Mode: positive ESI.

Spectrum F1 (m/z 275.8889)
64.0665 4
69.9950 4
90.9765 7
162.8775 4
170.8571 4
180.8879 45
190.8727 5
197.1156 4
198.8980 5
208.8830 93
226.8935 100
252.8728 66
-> Likely inorganic or metal-containing ion. (p = 0.80). Eluted at 312 s.

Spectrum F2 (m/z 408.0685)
64.9267 4
71.8826 4
90.9768 6
92.0496 23 C6H6N+
101.0170 7 C3H5N2S+
108.0445 28 C6H6NO+
156.0116 90 C6H6NO2S+
182.0219 4
193.0320 9 C10H9O2S+
212.0788 4
220.0312 6
235.0541 100 C11H11N2O2S+
252.0570 7
253.0647 39
271.1648 5
284.1857 4
313.8153 6
328.2009 4
344.9199 4
385.8002 8
408.0692 86 C17H18N3O5S2+ precursor
-> Best ion formula, uncertain: C17H18N3O5S2+. (p = 0.66). Eluted at 312 s.

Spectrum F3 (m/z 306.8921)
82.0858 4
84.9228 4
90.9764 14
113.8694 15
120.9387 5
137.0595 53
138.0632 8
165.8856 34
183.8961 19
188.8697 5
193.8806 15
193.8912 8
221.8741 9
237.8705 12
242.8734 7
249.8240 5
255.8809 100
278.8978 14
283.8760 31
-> Likely inorganic or metal-containing ion. (p = 0.80). Eluted at 312 s.

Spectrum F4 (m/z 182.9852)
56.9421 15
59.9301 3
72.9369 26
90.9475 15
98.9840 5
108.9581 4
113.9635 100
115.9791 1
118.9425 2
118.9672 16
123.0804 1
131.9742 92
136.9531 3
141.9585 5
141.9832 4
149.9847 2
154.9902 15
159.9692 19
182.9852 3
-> Likely inorganic or metal-containing ion. (p = 0.80). Eluted at 313 s.

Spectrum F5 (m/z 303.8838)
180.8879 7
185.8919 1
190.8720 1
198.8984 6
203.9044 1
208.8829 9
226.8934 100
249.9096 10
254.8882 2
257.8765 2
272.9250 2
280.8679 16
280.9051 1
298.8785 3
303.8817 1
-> Likely inorganic or metal-containing ion. (p = 0.80). Eluted at 313 s.

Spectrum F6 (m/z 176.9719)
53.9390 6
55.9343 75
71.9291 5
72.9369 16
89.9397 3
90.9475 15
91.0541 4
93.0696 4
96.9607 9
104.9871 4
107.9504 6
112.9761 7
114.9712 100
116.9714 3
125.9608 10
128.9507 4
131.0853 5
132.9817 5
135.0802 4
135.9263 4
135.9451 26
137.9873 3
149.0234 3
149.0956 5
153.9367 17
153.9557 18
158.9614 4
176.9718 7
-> Likely inorganic or metal-containing ion. (p = 0.80). Eluted at 314 s.

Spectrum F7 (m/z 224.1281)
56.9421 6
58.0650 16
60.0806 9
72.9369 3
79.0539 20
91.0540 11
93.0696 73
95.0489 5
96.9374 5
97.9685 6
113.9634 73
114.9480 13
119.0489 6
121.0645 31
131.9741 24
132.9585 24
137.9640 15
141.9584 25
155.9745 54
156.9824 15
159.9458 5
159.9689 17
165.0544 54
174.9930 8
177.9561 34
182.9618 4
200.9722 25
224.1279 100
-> Best ion formula, uncertain: C12H18NO3+. Some main peaks are unassigned, so the spectrum may be mixed. Eluted at 315 s.

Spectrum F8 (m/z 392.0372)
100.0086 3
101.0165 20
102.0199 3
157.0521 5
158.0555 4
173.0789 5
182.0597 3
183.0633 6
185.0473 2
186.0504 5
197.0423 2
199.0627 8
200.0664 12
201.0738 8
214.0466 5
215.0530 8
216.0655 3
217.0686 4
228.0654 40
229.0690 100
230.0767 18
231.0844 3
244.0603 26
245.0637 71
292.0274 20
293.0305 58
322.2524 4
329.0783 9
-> Likely formula C16H13N3O5S2 ([M+H]+, ion C16H14N3O5S2+). Eluted at 316 s.

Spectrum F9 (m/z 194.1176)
58.0650 22 C3H8N+
59.0728 2
67.9459 5
82.9330 1
85.9565 1
105.0332 10 C7H5O+ (C4H11NO lost)
107.0489 12 C7H7O+ (C4H9NO lost)
111.9681 2
118.9540 2
119.9620 2
135.0438 100 C8H7O2+ (C3H9N lost)
138.0659 2
142.9780 15
147.9571 4
149.0596 2
170.9730 7
176.0710 2
194.1174 73 C11H16NO2+ precursor
-> Likely formula C11H16NO2 ([M]+, ion C11H16NO2+). (p = 0.85). Eluted at 316 s.
Candidates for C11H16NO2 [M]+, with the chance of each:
(4-carboxyphenyl)methyl-trimethylazanium, C[N+](C)(C)Cc1ccc(C(=O)O)cc1: 0.56
(3-carboxyphenyl)methyl-trimethylazanium, C[N+](C)(C)Cc1cccc(C(=O)O)c1: 0.06
other: 0.38

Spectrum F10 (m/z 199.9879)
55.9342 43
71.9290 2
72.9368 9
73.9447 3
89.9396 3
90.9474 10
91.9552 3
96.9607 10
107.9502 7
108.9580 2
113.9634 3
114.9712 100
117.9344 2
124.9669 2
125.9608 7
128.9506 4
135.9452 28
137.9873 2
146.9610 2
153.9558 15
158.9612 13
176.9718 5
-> Likely inorganic or metal-containing ion. (p = 0.80). Eluted at 316 s.

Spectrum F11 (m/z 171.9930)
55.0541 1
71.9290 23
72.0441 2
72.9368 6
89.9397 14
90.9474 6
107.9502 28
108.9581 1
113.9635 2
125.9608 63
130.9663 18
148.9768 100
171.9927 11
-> Likely inorganic or metal-containing ion. (p = 0.80). Eluted at 316 s.

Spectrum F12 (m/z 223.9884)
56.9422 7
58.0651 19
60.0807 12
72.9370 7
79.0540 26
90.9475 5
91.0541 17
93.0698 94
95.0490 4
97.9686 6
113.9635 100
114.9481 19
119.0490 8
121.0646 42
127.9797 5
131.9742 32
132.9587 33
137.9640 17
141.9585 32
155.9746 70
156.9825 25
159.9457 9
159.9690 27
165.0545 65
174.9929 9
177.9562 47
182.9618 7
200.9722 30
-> Likely inorganic or metal-containing ion. (p = 0.80). Eluted at 317 s.

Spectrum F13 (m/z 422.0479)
90.9765 4
92.0491 6 C6H6N+
108.0440 7 C6H6NO+
120.9894 2
151.0387 3
156.0111 22 C6H6NO2S+
206.0143 3
207.0220 5
218.0140 4
235.0168 20 C10H7N2O3S+
235.0532 6 C11H11N2O2S+
236.0247 10
239.0481 3
249.0326 32 C11H9N2O3S+
267.0431 100 C11H11N2O4S+
267.0788 3
277.2077 3
370.8074 3
378.2576 2
422.0473 36 C17H16N3O6S2+ precursor
-> Best ion formula, uncertain: C17H16N3O6S2+. (p = 0.51). Eluted at 317 s.

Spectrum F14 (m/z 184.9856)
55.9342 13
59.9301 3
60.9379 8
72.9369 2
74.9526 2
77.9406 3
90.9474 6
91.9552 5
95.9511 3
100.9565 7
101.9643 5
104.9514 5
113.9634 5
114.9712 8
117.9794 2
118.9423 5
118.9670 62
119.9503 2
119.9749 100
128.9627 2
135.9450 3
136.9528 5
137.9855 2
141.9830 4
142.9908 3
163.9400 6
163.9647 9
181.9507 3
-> Likely inorganic or metal-containing ion. (p = 0.80). Eluted at 318 s.

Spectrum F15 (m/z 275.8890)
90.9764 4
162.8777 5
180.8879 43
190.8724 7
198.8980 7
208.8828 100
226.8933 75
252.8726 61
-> Likely inorganic or metal-containing ion. (p = 0.80). Eluted at 318 s.

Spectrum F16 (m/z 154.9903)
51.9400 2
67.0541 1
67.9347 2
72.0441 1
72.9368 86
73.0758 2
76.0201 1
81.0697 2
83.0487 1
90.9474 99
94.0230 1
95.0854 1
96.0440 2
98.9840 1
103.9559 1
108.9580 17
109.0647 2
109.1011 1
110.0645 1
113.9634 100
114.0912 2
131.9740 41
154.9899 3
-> Likely inorganic or metal-containing ion. (p = 0.80). Eluted at 318 s.

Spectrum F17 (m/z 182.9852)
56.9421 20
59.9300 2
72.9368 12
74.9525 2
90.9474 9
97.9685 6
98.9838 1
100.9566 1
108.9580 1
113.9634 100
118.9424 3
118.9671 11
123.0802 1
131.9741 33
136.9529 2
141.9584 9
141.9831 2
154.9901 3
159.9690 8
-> Likely inorganic or metal-containing ion. (p = 0.80). Eluted at 319 s.

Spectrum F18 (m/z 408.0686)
80.9474 4
90.9765 4
92.0492 23 C6H6N+
101.0166 6 C3H5N2S+
108.0441 28 C6H6NO+
137.9062 3
156.0111 86 C6H6NO2S+
176.8855 3
193.0312 6 C10H9O2S+
203.0268 5 C10H7N2OS+
235.0533 100 C11H11N2O2S+
252.0566 6
253.0640 26 C11H13N2O3S+
256.0204 5 C9H10N3O2S2+
269.8252 5
313.8156 4
385.7988 7
408.0681 66 C17H18N3O5S2+ precursor
-> Best ion formula, uncertain: C17H18N3O5S2+. (p = 0.66). Eluted at 319 s.

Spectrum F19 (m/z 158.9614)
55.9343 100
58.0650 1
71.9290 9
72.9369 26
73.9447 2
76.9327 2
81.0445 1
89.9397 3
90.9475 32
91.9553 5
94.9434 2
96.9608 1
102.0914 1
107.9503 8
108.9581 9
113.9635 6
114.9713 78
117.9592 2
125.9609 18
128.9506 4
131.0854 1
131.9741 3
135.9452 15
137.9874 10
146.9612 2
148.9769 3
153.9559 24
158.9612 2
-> Likely inorganic or metal-containing ion. (p = 0.80). Eluted at 319 s.

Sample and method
Instrument: Orbitrap Fusion Lumos
Method: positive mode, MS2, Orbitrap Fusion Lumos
Run type: pooled QC
Title: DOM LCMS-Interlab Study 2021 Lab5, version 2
